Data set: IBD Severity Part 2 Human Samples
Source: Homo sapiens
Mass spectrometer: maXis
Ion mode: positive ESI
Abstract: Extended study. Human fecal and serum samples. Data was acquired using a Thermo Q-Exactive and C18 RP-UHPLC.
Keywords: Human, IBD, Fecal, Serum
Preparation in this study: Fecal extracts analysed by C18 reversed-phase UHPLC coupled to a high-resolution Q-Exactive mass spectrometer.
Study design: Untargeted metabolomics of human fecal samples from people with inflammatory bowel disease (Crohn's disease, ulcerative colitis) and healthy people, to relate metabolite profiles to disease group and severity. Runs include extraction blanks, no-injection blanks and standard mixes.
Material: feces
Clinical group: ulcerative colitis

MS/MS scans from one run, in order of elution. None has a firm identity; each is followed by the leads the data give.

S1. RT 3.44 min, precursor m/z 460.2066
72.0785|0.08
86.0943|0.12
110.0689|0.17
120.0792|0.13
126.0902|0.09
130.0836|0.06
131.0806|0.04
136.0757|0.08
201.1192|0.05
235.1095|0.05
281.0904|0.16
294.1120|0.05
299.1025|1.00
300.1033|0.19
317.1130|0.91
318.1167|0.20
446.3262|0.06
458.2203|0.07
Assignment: Best ion formula, uncertain: C23H30N3O7+.

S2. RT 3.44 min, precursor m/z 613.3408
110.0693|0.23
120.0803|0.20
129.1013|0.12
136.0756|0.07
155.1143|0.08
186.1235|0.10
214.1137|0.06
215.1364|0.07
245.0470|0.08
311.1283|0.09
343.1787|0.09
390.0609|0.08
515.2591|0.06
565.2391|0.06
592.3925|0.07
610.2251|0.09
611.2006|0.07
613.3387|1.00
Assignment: Small ions: 136.0756 C8H10NO+, 120.0803 C8H10N+. Often a marker: 136.0756 (tyrosine immonium), 120.0803 (phenylalanine immonium); isomers are possible.

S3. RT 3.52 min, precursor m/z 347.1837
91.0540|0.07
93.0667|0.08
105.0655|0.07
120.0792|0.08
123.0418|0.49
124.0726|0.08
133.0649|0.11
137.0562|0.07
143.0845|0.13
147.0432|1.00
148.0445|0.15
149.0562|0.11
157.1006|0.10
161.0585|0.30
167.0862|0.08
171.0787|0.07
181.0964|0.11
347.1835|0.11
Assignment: Ion C20H27O5+, likely [M+H]+ of C20H26O5; structure open.

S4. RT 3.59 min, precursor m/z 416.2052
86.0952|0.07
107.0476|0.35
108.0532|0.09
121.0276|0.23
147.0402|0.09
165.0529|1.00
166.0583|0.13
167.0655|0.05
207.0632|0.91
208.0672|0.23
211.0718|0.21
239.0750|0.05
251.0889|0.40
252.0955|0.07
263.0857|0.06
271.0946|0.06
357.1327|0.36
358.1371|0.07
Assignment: Best ion formula, uncertain: C23H30NO6+.

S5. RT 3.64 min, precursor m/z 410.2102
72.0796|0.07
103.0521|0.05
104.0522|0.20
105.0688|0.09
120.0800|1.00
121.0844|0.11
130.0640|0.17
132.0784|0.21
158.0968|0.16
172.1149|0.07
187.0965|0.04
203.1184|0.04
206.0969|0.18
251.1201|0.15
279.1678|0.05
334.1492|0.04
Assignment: [M+H]+ of C20H31N3O4S; a weak lead is Met-Phe-Leu, CSCCC(N)C(=O)NC(Cc1ccccc1)C(=O)NC(CC(C)C)C(=O)O or something close to it.
Possible structures for C20H31N3O4S [M+H]+ (probability): Met-Phe-Leu, CSCCC(N)C(=O)NC(Cc1ccccc1)C(=O)NC(CC(C)C)C(=O)O: 0.51; Met-Phe-Ile, CCC(C)C(NC(=O)C(Cc1ccccc1)NC(=O)C(N)CCSC)C(=O)O: 0.06; something else: 0.43

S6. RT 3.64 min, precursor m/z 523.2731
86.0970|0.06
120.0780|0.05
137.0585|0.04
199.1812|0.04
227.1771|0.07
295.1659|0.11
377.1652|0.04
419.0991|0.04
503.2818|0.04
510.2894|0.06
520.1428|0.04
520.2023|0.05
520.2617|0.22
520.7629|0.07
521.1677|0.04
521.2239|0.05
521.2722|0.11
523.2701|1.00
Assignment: No annotation.

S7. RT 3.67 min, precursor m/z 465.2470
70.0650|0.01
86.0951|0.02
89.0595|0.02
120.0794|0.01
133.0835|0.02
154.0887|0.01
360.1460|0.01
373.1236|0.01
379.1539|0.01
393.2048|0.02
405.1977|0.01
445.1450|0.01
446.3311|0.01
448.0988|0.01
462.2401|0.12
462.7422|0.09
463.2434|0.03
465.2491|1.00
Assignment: Best ion formula, uncertain: C26H33N4O4+. This spectrum alone may not be enough to confirm it.

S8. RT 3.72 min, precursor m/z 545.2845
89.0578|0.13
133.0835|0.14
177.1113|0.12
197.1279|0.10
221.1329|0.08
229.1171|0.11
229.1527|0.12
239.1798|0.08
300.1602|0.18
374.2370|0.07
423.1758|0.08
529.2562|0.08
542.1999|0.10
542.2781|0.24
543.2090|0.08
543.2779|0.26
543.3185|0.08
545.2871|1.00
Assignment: Small ions: 89.0578 C4H9O2+. Often a marker: 89.0578 (polyethylene glycol unit); isomers are possible.

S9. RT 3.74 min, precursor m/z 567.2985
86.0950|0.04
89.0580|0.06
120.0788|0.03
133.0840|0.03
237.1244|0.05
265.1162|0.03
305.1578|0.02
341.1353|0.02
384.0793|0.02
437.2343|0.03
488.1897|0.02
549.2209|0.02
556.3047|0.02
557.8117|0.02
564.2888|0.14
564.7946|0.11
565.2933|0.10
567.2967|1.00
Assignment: Small ions: 89.0580 C4H9O2+, 86.0950 C5H12N+. Often a marker: 89.0580 (polyethylene glycol unit), 86.0950 (leucine or isoleucine immonium); isomers are possible.

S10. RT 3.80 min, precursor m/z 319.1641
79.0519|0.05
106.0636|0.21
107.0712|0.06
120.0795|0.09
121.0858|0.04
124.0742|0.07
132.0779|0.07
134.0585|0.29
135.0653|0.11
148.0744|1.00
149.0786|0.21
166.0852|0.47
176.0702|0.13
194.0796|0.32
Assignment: Ion C17H23N2O4+, likely [M+H]+ of C17H22N2O4; structure open.

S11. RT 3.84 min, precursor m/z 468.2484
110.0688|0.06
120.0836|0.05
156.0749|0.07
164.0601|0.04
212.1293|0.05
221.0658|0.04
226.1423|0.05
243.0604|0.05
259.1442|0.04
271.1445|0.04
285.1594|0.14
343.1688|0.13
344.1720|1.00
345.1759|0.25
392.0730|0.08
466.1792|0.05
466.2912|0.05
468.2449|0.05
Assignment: Best ion formula, uncertain: C26H34N3O5+. A better scan would help confirm this.

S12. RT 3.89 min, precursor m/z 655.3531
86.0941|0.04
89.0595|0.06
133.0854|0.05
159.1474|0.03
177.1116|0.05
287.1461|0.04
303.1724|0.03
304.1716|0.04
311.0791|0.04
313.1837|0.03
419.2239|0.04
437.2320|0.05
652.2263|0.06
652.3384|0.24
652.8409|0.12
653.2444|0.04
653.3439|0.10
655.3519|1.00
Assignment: Small ions: 133.0854 C6H13O3+, 89.0595 C4H9O2+. Often a marker: 133.0854 (polyethylene glycol unit), 89.0595 (polyethylene glycol unit); isomers are possible.

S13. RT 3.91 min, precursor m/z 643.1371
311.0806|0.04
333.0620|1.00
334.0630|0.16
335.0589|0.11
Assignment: Best ion formula, uncertain: C24H28N8NaO8S2+. A better scan would help confirm this.

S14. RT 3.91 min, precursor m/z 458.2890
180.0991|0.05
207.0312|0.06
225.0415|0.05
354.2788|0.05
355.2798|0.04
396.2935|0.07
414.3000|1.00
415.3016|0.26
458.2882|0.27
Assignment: Best ion formula, uncertain: C27H40NO5+. A better scan would help confirm this.

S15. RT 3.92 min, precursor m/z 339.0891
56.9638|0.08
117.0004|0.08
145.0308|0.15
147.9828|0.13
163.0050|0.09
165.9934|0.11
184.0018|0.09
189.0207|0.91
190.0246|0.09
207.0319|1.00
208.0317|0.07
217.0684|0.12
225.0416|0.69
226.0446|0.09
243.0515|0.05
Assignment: Reads as siloxane background ion.

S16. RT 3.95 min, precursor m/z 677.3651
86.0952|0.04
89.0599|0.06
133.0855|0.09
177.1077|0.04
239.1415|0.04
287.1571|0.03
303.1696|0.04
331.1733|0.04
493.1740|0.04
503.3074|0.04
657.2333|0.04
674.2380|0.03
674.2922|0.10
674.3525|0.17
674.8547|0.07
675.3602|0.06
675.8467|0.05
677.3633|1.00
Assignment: Small ions: 133.0855 C6H13O3+, 89.0599 C4H9O2+, 86.0952 C5H12N+. Often a marker: 133.0855 (polyethylene glycol unit), 89.0599 (polyethylene glycol unit), 86.0952 (leucine or isoleucine immonium); isomers are possible.

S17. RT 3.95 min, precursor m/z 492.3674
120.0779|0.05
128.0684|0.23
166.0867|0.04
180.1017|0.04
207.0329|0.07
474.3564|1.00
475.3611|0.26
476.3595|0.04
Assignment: Ion C29H50NO5+, likely [M+H]+ of C29H49NO5; structure open.

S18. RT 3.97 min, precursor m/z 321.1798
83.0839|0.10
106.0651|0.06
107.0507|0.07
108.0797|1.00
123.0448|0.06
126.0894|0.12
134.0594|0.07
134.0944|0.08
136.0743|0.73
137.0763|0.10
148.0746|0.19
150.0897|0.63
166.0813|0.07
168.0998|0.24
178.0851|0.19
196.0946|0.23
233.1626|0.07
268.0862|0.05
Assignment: Ion C17H25N2O4+, likely [M+H]+ of C17H24N2O4; structure open. A better scan would help confirm this.

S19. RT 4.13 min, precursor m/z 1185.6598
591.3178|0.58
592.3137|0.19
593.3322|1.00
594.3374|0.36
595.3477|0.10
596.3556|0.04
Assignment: Composition C66H89N8O12+; not identified further. Another ion of the same compound would help confirm this. Much of the strong signal is not assigned to this ion.

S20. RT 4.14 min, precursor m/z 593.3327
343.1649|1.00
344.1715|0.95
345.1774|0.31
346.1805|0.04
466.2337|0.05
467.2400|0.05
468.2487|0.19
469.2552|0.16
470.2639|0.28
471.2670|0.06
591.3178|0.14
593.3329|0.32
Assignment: Ion C33H45N4O6+, likely [M+H]+ of C33H44N4O6; structure open.
Possible structures for C33H44N4O6 [M+H]+ (probability): CCC1=C(C)C(=O)NC1CC1=NC(=Cc2[nH]c(CC3NC(=O)C(CC)C3C)c(C)c2CCC(=O)O)C(CCC(=O)O)=C1C (in silico): 0.12; CCC=C(C)C(Cc1[nH]c(C=C2N=C(CC3NC(=O)C(C)=C3CC)C(C)=C2CCC(=O)O)c(CCC(=O)O)c1C)NC=O: 0.04; something else: 0.84

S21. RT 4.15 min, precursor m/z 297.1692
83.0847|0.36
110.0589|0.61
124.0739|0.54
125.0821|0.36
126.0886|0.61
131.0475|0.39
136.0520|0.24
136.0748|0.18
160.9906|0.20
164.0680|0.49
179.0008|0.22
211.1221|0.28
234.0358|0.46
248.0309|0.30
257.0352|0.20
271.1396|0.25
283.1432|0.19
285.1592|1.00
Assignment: Small ions: 83.0847 C6H11+.

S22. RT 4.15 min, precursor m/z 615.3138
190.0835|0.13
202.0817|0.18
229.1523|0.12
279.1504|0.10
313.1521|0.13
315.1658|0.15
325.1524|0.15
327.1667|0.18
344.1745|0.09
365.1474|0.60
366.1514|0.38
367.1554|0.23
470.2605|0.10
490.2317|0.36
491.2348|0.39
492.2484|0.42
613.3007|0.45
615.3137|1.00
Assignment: Tentatively Urobilinogen, CCC1=C(C)C(Cc2[nH]c(Cc3[nH]c(CC4NC(=O)C(C)=C4CC)c(C)c3CCC(=O)O)c(CCC(=O)O)c2C)NC1=O (C33H44N4O6, [M+Na]+).
Possible structures for C33H44N4O6 [M+Na]+ (probability): Urobilinogen, CCC1=C(C)C(Cc2[nH]c(Cc3[nH]c(CC4NC(=O)C(C)=C4CC)c(C)c3CCC(=O)O)c(CCC(=O)O)c2C)NC1=O: 0.59; CCC1=C(C)C(Cc2[nH]c(Cc3[nH]c(CC4NC(=O)C(CC)=C4C)c(C)c3CCC(=O)O)c(CCC(=O)O)c2C)NC1=O: 0.05; something else: 0.36

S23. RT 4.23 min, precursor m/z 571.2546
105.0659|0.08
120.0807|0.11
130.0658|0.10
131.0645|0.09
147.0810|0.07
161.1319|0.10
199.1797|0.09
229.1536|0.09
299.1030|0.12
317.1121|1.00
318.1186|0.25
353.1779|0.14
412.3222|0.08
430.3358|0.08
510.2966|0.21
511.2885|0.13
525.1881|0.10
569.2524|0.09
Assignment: Ion C32H35N4O6+, likely [M+H]+ of C32H34N4O6; structure open. A better scan would help confirm this.

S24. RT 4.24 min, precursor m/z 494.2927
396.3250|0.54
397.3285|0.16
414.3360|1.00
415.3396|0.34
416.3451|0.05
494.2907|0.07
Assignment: Ion C27H44NO5S+, likely [M+H]+ of C27H43NO5S; structure open.

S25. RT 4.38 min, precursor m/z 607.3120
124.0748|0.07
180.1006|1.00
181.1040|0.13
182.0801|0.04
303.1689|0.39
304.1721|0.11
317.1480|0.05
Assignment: Best ion formula, uncertain: C33H43N4O7+.
